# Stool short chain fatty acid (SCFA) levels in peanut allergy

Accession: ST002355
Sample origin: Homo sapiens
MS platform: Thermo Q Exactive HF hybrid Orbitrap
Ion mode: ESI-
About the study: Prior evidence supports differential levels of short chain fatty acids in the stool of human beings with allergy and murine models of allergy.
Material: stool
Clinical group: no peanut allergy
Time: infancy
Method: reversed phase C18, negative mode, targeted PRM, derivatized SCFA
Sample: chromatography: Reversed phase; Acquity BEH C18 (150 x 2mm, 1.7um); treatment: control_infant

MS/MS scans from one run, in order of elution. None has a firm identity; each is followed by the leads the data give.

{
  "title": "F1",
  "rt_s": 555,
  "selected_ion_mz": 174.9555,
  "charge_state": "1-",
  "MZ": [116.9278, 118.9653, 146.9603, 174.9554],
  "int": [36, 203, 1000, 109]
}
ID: Probably not a sample metabolite as such: calcium adduct ion, CaC3H3O6-.

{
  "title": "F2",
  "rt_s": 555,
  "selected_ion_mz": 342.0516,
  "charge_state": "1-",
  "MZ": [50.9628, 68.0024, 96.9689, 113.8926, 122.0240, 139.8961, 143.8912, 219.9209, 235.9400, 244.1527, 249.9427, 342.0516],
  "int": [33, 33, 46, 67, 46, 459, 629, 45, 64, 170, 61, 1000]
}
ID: Reads as inorganic or metal-containing ion.

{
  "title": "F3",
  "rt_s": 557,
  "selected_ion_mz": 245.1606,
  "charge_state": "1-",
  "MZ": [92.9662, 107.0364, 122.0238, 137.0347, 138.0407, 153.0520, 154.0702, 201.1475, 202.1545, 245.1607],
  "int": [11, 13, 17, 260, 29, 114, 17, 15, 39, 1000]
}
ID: Losses from the precursor: HNCO to 202.1545.

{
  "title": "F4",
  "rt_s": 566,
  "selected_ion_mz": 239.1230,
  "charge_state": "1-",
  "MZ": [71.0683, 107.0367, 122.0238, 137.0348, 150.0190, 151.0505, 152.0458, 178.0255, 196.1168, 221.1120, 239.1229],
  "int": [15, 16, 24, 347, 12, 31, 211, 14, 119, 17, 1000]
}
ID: Losses from the precursor: HNCO to 196.1168.

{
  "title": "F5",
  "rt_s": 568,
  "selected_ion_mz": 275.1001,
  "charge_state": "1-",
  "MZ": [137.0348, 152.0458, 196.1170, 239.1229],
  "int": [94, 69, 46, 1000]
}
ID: Losses from the precursor: HCl to 239.1229. Candidate ion formulas, none certain: C17H17ClF- (49% of fragment height).

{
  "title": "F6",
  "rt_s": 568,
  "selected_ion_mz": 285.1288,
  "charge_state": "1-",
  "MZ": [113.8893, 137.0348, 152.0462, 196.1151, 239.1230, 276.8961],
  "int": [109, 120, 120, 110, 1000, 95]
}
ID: Losses from the precursor: CH2O2 to 239.1230.

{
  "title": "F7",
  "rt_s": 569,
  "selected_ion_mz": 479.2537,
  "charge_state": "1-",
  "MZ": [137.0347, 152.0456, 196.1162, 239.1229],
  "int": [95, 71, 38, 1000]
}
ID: Possibly a dimer of the ion at 239.1229.

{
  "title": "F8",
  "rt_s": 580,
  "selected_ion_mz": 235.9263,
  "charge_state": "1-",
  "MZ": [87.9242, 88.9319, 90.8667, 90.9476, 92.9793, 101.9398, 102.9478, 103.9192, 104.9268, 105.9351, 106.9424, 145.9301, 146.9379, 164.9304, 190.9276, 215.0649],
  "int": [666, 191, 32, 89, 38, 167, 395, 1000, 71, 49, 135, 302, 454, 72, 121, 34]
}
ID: Reads as inorganic or metal-containing ion.

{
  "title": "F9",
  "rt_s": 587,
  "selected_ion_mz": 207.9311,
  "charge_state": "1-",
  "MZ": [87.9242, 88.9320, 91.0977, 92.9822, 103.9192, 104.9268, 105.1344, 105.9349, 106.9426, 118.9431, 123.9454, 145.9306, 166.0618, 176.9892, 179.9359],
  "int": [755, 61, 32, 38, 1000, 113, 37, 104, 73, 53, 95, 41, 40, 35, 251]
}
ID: Reads as inorganic or metal-containing ion.

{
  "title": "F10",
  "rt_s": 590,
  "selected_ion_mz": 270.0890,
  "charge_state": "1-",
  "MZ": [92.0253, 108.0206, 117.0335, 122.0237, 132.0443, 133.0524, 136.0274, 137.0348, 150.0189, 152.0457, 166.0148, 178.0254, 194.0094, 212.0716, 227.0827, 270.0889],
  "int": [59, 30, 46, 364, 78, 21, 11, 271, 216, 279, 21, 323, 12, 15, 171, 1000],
  "assignment": ["C4H2N3-", "C4H2N3O-", "C8H5O-", "C6H4NO2-", "C8H6NO-", "", "", "", "C7H4NO3-", "C6H6N3O2-", "", "C7H4N3O3- (loss of C7H8)", "", "C13H10NO2- (loss of CH2N2O)", "C13H11N2O2- (loss of HNCO)", "C14H12N3O3- (precursor)"]
}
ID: [M-H]- of C14H13N3O3, probably N'-(4-nitrophenyl)-2-phenylacetohydrazide, O=C(Cc1ccccc1)NNc1ccc([N+](=O)[O-])cc1.
Structure candidates for C14H13N3O3 [M-H]-, most likely first: N'-(4-nitrophenyl)-2-phenylacetohydrazide, O=C(Cc1ccccc1)NNc1ccc([N+](=O)[O-])cc1 (0.74); something else (0.26)

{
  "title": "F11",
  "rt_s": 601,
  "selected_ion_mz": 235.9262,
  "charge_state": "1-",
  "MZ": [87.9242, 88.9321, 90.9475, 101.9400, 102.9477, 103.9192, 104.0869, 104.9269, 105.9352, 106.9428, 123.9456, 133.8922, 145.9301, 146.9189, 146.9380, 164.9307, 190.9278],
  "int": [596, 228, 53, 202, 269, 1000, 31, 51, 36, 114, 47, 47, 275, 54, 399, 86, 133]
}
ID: Reads as inorganic or metal-containing ion.

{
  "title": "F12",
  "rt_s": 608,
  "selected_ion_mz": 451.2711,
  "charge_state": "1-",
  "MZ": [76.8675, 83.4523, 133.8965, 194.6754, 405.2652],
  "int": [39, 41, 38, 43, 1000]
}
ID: Ion formula probably C25H39O7-. This ion alone may not settle the call.

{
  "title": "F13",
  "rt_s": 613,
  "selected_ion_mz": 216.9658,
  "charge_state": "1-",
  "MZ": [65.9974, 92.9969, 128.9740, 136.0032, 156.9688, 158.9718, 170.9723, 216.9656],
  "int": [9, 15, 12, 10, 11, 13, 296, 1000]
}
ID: Ion C6H2ClN2O5-, likely [M-H]- of C6H3ClN2O5; structure open.

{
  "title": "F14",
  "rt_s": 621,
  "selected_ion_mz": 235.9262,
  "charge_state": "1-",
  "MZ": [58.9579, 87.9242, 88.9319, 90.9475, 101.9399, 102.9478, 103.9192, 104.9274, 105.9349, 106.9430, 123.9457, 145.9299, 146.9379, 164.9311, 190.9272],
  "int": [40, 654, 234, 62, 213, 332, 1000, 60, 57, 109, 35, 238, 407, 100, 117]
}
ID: Reads as inorganic or metal-containing ion.

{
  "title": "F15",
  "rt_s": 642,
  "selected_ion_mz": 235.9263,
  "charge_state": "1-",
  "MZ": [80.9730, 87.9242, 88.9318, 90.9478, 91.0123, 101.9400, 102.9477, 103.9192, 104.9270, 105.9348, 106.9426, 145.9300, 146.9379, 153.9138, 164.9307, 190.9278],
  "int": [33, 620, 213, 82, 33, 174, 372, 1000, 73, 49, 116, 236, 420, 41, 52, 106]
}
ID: Reads as inorganic or metal-containing ion.

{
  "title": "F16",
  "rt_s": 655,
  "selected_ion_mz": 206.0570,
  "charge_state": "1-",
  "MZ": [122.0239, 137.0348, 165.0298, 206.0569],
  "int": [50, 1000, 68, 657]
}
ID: Candidate ion formulas, none certain: C9H8N3O3- (83% of fragment height). If right, neutral C9H9N3O3, [M-H]-. Under C9H8N3O3-: fragments: 165.0298 C7H5N2O3-, 122.0239 C6H4NO2-.
